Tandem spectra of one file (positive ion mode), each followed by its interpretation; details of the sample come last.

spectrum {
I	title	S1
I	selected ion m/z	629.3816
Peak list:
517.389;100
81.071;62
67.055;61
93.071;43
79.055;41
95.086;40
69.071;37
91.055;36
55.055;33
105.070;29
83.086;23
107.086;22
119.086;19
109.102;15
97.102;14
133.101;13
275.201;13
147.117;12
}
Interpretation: Small ions: 147.117 C11H15+, 133.101 C10H13+, 119.086 C9H11+, 109.102 C8H13+, 107.086 C8H11+, 105.070 C8H9+, 97.102 C7H13+, 95.086 C7H11+, 93.071 C7H9+, 91.055 C7H7+, 83.086 C6H11+. Possible markers: 91.055 (benzyl or tropylium). No confident formula. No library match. Energy setting: 27.5.

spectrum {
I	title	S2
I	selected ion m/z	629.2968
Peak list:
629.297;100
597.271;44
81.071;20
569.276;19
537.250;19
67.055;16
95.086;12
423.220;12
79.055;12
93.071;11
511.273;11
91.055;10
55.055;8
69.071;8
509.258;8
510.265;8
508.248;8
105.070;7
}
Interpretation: Neutral losses: CH4O to 597.271, C2H4O2 to 569.276. Small ions: 105.070 C8H9+, 95.086 C7H11+, 93.071 C7H9+, 91.055 C7H7+. Possible markers: 91.055 (benzyl or tropylium). No confident formula. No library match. Energy setting: 27.5.

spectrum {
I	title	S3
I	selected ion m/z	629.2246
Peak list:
569.203;100 <C31H29N4O7+>
629.223;64 <precursor>
541.209;47 <C30H29N4O6+>
441.193;38 <C26H25N4O3+>
597.197;31 <C32H29N4O8+>
467.172;28 <C27H23N4O4+>
453.154;27
468.179;22
439.137;21 <C22H21N3O7+•>
425.162;17 <C25H21N4O3+>
601.230;14 <C32H33N4O8+>
469.190;11 <C29H27NO5+•>
496.173;11 <C25H26N3O8+>
481.148;10 <C24H23N3O8+•>
426.170;9 <C27H24NO4+>
440.191;7
411.148;7
412.153;6
}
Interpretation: Ion formula probably C33H33N4O9+. Estimated probability 0.59. Energy setting: 27.5.

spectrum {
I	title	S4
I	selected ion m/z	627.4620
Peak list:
67.055;100 <C5H7+>
81.071;91 <C6H9+>
627.461;81 <precursor>
93.070;71 <C7H9+>
79.055;70 <C6H7+>
91.055;63 <C7H7+>
95.086;58 <C7H11+>
55.055;52 <C4H7+>
105.070;50 <C8H9+>
275.201;47 <C18H27O2+>
107.086;43 <C8H11+>
609.450;43 <C39H61O5+>
119.086;42 <C9H11+>
69.071;35 <C5H9+>
131.086;33 <C10H11+>
121.101;32 <C9H13+>
109.102;31 <C8H13+>
133.101;31 <C10H13+>
}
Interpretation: Ion formula probably C39H63O6+. Energy setting: 27.5.

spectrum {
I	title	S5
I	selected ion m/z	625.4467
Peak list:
625.446;100 <precursor>
67.055;81 <C5H7+>
81.071;78 <C6H9+>
607.436;66 <C39H59O5+>
93.071;60 <C7H9+>
79.055;56 <C6H7+>
105.070;54 <C8H9+>
95.086;53 <C7H11+>
91.055;52 <C7H7+>
107.086;41 <C8H11+>
119.086;41 <C9H11+>
55.055;40 <C4H7+>
131.086;39 <C10H11+>
69.071;37 <C5H9+>
133.101;34 <C10H13+>
145.101;32 <C11H13+>
157.102;30 <C12H13+>
109.102;29 <C8H13+>
}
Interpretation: Ion formula probably C39H61O6+. Estimated probability 0.81. Energy setting: 27.5.

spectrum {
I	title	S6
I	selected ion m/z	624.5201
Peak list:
313.275;100 <C19H37O3+>
67.055;92 <C5H7+>
81.071;88 <C6H9+>
91.055;84 <C7H7+>
105.070;84 <C8H9+>
93.070;71 <C7H9+>
259.206;69 <C18H27O+>
333.243;69 <C21H33O3+>
57.071;65 <C4H9+>
95.086;58 <C7H11+>
147.117;55 <C11H15+>
79.055;53 <C6H7+>
119.086;50 <C9H11+>
133.101;48 <C10H13+>
107.086;45 <C8H11+>
55.055;45 <C4H7+>
71.086;40 <C5H11+>
121.101;33 <C9H13+>
}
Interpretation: Ion formula probably C37H70NO6+. Energy setting: 27.5.

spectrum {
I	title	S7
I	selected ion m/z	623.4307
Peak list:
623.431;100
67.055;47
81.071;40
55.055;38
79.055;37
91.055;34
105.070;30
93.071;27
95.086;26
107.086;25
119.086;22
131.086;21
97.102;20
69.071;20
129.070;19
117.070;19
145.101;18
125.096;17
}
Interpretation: Small ions: 145.101 C11H13+, 131.086 C10H11+, 129.070 C10H9+, 125.096 C8H13O+, 119.086 C9H11+, 117.070 C9H9+, 107.086 C8H11+, 105.070 C8H9+, 97.102 C7H13+, 95.086 C7H11+, 93.071 C7H9+, 91.055 C7H7+. Possible markers: 91.055 (benzyl or tropylium). No confident formula. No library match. Energy setting: 27.5.

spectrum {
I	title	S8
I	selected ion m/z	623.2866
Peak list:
623.287;100 <precursor>
605.276;11 <C36H37N4O5+>
533.255;7 <C33H33N4O3+>
458.209;7 <C27H28N3O4+>
433.202;6
459.217;6
563.264;5 <C34H35N4O4+>
518.231;5 <C29H32N3O6+>
445.201;4
460.228;4 <C32H30NO2+>
447.221;4 <C31H29NO2+•>
419.227;4
545.254;3 <C34H33N4O3+>
431.178;3
446.213;2 <C31H28NO2+>
367.358;2
444.189;2
463.214;2
}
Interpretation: Ion formula probably C36H39N4O6+. Estimated probability 0.63. Energy setting: 27.5.

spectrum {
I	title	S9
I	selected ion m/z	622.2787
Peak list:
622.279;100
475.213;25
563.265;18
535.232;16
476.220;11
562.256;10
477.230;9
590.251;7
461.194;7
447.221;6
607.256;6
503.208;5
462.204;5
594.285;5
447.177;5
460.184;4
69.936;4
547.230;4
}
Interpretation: Neutral losses: CO to 594.285, C6H10O4 to 476.220. No confident formula. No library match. Energy setting: 27.5.

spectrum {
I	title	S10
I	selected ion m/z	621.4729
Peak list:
291.196;100 <C18H27O3+>
313.274;68 <C19H37O3+>
603.462;59 <C37H63O6+>
81.071;57 <C6H9+>
67.055;55 <C5H7+>
57.071;44 <C4H9+>
95.086;41 <C7H11+>
79.055;39 <C6H7+>
273.185;37 <C18H25O2+>
365.233;36 <C21H33O5+>
91.055;35 <C7H7+>
55.055;35 <C4H7+>
69.071;30 <C5H9+>
93.071;28 <C7H9+>
71.086;27 <C5H11+>
83.086;25 <C6H11+>
109.102;23 <C8H13+>
119.086;23 <C9H11+>
}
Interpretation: Tentatively CCCCCCCCCCCCCCCC(=O)OCC(CO)OC(=O)CC=CCC1C(O)CC(O)C1C=CC(O)CCCCC or a related isomer (C37H66O8, [M+H-H2O]+). Estimated probability 0.51. Energy setting: 27.5.
Chance of each structure for C37H66O8 [M+H-H2O]+: CCCCCCCCCCCCCCCC(=O)OCC(CO)OC(=O)CC=CCC1C(O)CC(O)C1C=CC(O)CCCCC: 10%; CCCCCCCCCCCCCCCC(=O)OC(CO)COC(=O)CC=CCC1C(O)CC(O)C1C=CC(O)CCCCC: 7%; CCCCCCCCCCCCCCCC(=O)OCC(O)COC(=O)CC=CCC1C(O)CC(O)C1C=CC(O)CCCCC: 6%; none of these: 77%

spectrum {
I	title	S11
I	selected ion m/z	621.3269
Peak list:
81.034;100 <C5H5O+>
621.327;52 <precursor>
91.055;36 <C7H7+>
211.133;35 <C12H19O3+>
193.123;35 <C12H17O2+>
95.050;34 <C6H7O+>
79.055;32 <C6H7+>
81.071;32 <C6H9+>
67.055;31 <C5H7+>
105.070;30 <C8H9+>
93.071;28 <C7H9+>
109.029;23 <C6H5O2+>
119.086;22 <C9H11+>
147.117;19 <C11H15+>
55.055;18 <C4H7+>
85.029;18 <C4H5O2+>
83.086;16 <C6H11+>
83.050;16 <C5H7O+>
}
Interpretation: Ion formula probably C33H49O11+. Estimated probability 0.77. Energy setting: 27.5.

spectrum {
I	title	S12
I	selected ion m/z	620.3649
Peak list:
227.128;100 <C12H19O4+>
125.096;85 <C8H13O+>
415.233;81 <C21H35O8+>
97.102;81 <C7H13+>
55.055;60 <C4H7+>
397.223;59 <C21H33O7+>
189.113;46 <C9H17O4+>
83.086;39 <C6H11+>
67.055;31 <C5H7+>
107.086;30 <C8H11+>
79.055;28 <C6H7+>
585.328;27 <C30H49O11+>
153.091;27 <C9H13O2+>
567.317;24 <C30H47O10+>
81.071;24 <C6H9+>
93.071;15 <C7H9+>
549.306;13 <C30H45O9+>
69.071;12 <C5H9+>
}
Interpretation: Ion formula probably C30H54NO12+. Energy setting: 27.5.

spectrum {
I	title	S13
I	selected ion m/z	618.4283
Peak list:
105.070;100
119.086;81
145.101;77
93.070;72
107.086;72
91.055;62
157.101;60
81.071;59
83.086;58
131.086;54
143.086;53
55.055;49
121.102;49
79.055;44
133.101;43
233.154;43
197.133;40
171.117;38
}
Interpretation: Small ions: 171.117 C13H15+, 157.101 C12H13+, 145.101 C11H13+, 143.086 C11H11+, 133.101 C10H13+, 131.086 C10H11+, 121.102 C9H13+, 119.086 C9H11+, 107.086 C8H11+, 105.070 C8H9+, 93.070 C7H9+, 91.055 C7H7+. Possible markers: 91.055 (benzyl or tropylium). No confident formula. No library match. Energy setting: 27.5.

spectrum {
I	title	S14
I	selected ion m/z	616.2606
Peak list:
193.086;100 <C11H13O3+>
161.060;82 <C10H9O2+>
165.055;47 <C9H9O3+>
133.065;33 <C9H9O+>
105.070;30 <C8H9+>
137.060;19 <C8H9O2+>
167.071;19 <C9H11O3+>
119.050;18 <C8H7O+>
91.055;14 <C7H7+>
209.081;14 <C11H13O4+>
183.066;12 <C9H11O4+>
210.089;12 <C11H14O4+•>
192.078;11 <C11H12O3+•>
163.039;9 <C9H7O3+>
147.044;7 <C9H7O2+>
85.029;7 <C4H5O2+>
182.094;6
115.055;6 <C9H7+>
}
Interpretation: C28H42NO14+; most likely C28H38O14 as [M+NH4]+. No structure assigned. Estimated probability 0.83. Energy setting: 27.5.
Chance of each structure for C28H38O14 [M+NH4]+: COc1cc(C=CCO)cc(OC)c1OC(CO)C(O)c1cc(OC)c(OC2OC(CO)C(O)C(O)C2O)c(OC)c1: 31%; COc1cc(OC(CO)C(O)c2cc(OC)c(OC3OC(CO)C(O)C(O)C3O)c(OC)c2)c(OC)cc1C=CCO: 10%; COc1cc(C(O)C(COC2C(O)OC(CO)C(O)C2O)Oc2c(OC)cc(C=CCO)cc2OC)cc(OC)c1O: 10%; COc1cc(C(O)C(COC2OC(CO)C(O)C(O)C2O)Oc2c(OC)cc(CC=CO)cc2OC)cc(OC)c1O: 8%; COc1cc(C(OC2OC(CO)C(O)C(O)C2O)C(CO)Oc2c(OC)cc(C=CCO)cc2OC)cc(OC)c1O: 7%; none of these: 34%

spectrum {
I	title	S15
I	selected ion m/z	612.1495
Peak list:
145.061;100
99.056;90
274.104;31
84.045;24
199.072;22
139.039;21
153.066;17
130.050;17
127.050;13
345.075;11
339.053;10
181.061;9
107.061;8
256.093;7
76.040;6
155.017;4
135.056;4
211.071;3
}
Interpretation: Small ions: 153.066 C7H9N2O2+, 145.061 C5H9N2O3+, 139.039 C7H7O3+, 130.050 C5H8NO3+, 127.050 C5H7N2O2+, 107.061 C6H7N2+, 99.056 C4H7N2O+, 84.045 C4H6NO+. Possible markers: 84.045 (glutamate or glutamine fragment). No confident formula. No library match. Energy setting: 27.5.

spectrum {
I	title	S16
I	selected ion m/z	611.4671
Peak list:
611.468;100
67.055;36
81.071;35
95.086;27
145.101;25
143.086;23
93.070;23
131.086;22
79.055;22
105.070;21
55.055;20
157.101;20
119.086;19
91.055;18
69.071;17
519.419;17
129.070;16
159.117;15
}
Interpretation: Small ions: 159.117 C12H15+, 157.101 C12H13+, 145.101 C11H13+, 143.086 C11H11+, 131.086 C10H11+, 129.070 C10H9+, 119.086 C9H11+, 105.070 C8H9+, 95.086 C7H11+, 93.070 C7H9+, 91.055 C7H7+. Possible markers: 91.055 (benzyl or tropylium). No confident formula. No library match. Energy setting: 27.5.

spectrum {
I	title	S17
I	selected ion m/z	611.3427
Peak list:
431.280;100 <C26H39O5+>
67.055;68 <C5H7+>
81.071;55 <C6H9+>
79.055;47 <C6H7+>
93.071;44 <C7H9+>
91.054;44 <C7H7+>
105.070;40 <C8H9+>
109.102;31 <C8H13+>
107.086;30 <C8H11+>
95.086;28 <C7H11+>
81.034;23 <C5H5O+>
55.055;23 <C4H7+>
121.101;22 <C9H13+>
133.101;22 <C10H13+>
131.086;21 <C10H11+>
69.071;20 <C5H9+>
449.290;18 <C26H41O6+>
117.070;17 <C9H9+>
}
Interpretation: Ion formula probably C32H51O11+. Estimated probability 0.83. Energy setting: 27.5.

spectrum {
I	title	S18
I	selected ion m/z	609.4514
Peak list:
275.201;100 <C18H27O2+>
105.070;87 <C8H9+>
91.055;74 <C7H7+>
81.071;70 <C6H9+>
79.055;69 <C6H7+>
67.055;65 <C5H7+>
93.070;62 <C7H9+>
609.452;56 <precursor>
95.086;50 <C7H11+>
133.101;48 <C10H13+>
119.086;47 <C9H11+>
69.071;39 <C5H9+>
107.086;30 <C8H11+>
131.086;29 <C10H11+>
55.055;25 <C4H7+>
179.143;22 <C12H19O+>
97.065;22 <C6H9O+>
145.101;22 <C11H13+>
}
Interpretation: Ion formula probably C39H61O5+. Energy setting: 27.5.

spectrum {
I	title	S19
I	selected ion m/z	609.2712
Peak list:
609.271;100 <precursor>
591.260;15 <C35H35N4O5+>
67.055;12 <C5H7+>
81.071;10 <C6H9+>
79.055;10 <C6H7+>
93.071;10 <C7H9+>
531.240;9 <C33H31N4O3+>
475.211;9 <C29H31O6+>
91.055;8 <C7H7+>
95.086;7 <C7H11+>
105.070;7 <C8H9+>
503.247;7 <C34H33NO3+•>
559.235;6 <C34H31N4O4+>
275.201;6 <C18H27O2+>
69.071;6 <C5H9+>
476.219;6 <C27H30N3O5+>
107.086;6 <C8H11+>
515.244;6
}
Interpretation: Ion formula probably C35H37N4O6+. Estimated probability 0.57. Energy setting: 27.5.

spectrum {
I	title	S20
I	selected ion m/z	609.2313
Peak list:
609.231;100 <precursor>
412.149;7 <C21H25NaO7+•>
397.126;4 <C20H22NaO7+>
394.138;2 <C21H23NaO6+•>
382.138;2
367.115;2 <C19H20NaO6+>
379.115;1 <C20H20NaO6+>
579.222;1 <C30H36NaO10+>
413.158;1 <C21H26NaO7+>
381.133;1 <C22H21O6+>
411.142;1 <C21H24NaO7+>
81.071;1 <C6H9+>
363.122;1
123.044;1 <C7H7O2+>
561.211;1 <C30H34NaO9+>
55.055;1 <C4H7+>
95.086;1 <C7H11+>
107.086;1 <C8H11+>
}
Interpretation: [M+Na]+ of C31H38O11; best candidate, uncertain: COc1cc(C(O)C(CO)Oc2c(OC)cc(C3Oc4c(OC)cc(CCCO)cc4C3CO)cc2OC)ccc1O. Class: 2-arylbenzofuran flavonoids. Estimated probability 0.55. Energy setting: 27.5.
Chance of each structure for C31H38O11 [M+Na]+: COc1cc(C(O)C(CO)Oc2c(OC)cc(C3Oc4c(OC)cc(CCCO)cc4C3CO)cc2OC)ccc1O: 55%; COc1cc(CC2COC(c3cc(OC)c(OC(CO)C(O)c4ccc(O)c(OC)c4)c(OC)c3)C2CO)ccc1O: 9%; COc1ccc(C(O)C(CO)Oc2c(OC)cc(C3Oc4c(OC)cc(CCCO)cc4C3CO)cc2OC)cc1O: 6%; COc1cc(C(O)C(CO)Oc2c(OC)cc(C3OC(CO)c4cc(CCCO)cc(OC)c43)cc2OC)ccc1O: 5%; none of these: 25%

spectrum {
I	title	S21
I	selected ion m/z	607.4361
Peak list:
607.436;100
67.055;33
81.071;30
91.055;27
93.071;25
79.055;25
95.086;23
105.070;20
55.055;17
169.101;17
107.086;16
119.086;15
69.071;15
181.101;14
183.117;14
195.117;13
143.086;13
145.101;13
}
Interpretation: Small ions: 169.101 C13H13+, 145.101 C11H13+, 143.086 C11H11+, 119.086 C9H11+, 107.086 C8H11+, 105.070 C8H9+, 95.086 C7H11+, 93.071 C7H9+, 91.055 C7H7+. Possible markers: 91.055 (benzyl or tropylium). No confident formula. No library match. Energy setting: 27.5.

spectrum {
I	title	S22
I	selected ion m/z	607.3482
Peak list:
81.071;100 <C6H9+>
607.348;91 <precursor>
81.034;80 <C5H5O+>
67.055;79 <C5H7+>
93.070;67 <C7H9+>
79.055;62 <C6H7+>
91.055;51 <C7H7+>
107.086;34 <C8H11+>
95.086;33 <C7H11+>
55.055;31 <C4H7+>
105.070;27 <C8H9+>
69.034;24 <C4H5O+>
149.133;24 <C11H17+>
69.071;23 <C5H9+>
195.138;21 <C12H19O2+>
83.050;20 <C5H7O+>
121.101;19 <C9H13+>
133.101;19 <C10H13+>
}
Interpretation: Ion formula probably C33H51O10+. Estimated probability 0.78. Energy setting: 27.5.

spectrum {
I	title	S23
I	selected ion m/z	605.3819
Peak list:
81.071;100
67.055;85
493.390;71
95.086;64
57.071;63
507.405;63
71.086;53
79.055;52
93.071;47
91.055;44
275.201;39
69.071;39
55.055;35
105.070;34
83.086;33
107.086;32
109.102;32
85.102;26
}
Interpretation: Neutral losses: H3PO4 to 507.405. Small ions: 109.102 C8H13+, 107.086 C8H11+, 105.070 C8H9+, 95.086 C7H11+, 93.071 C7H9+, 91.055 C7H7+. Possible markers: 91.055 (benzyl or tropylium). No confident formula. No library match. Energy setting: 27.5.

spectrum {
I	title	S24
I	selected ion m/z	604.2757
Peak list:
87.045;100 <C4H7O2+>
359.148;78 <C20H23O6+>
59.050;57 <C3H7O+>
327.121;36
151.039;27 <C8H7O3+>
167.070;25 <C9H11O3+>
153.055;21 <C8H9O3+>
139.039;18 <C7H7O3+>
137.060;18 <C8H9O2+>
91.054;18 <C7H7+>
123.044;17 <C7H7O2+>
97.029;16 <C5H5O2+>
117.091;16 <C6H13O2+>
81.070;16 <C6H9+>
81.034;15 <C5H5O+>
131.050;14 <C9H7O+>
125.060;13 <C7H9O2+>
85.029;12 <C4H5O2+>
}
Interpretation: Ion formula probably C31H42NO11+. Estimated probability 0.80. Energy setting: 27.5.

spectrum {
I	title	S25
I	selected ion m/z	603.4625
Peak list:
291.196;100 <C18H27O3+>
603.462;91 <precursor>
67.055;52 <C5H7+>
81.071;45 <C6H9+>
57.071;39 <C4H9+>
95.086;39 <C7H11+>
69.071;33 <C5H9+>
79.055;33 <C6H7+>
71.086;29 <C5H11+>
55.055;28 <C4H7+>
91.055;27 <C7H7+>
93.071;25 <C7H9+>
273.185;25 <C18H25O2+>
105.070;22 <C8H9+>
109.102;21 <C8H13+>
83.086;19 <C6H11+>
95.050;19 <C6H7O+>
223.133;17 <C13H19O3+>
}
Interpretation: C37H63O6+; most likely C37H66O8 as [M+H-2H2O]+. No structure assigned. Estimated probability 0.74. Energy setting: 27.5.

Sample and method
Species named by the depositors: Saraca dives
Mass spectrometer: Q Exactive
Dataset: Reference metabolome of Saraca dives, several tissues, redundant spectra removed
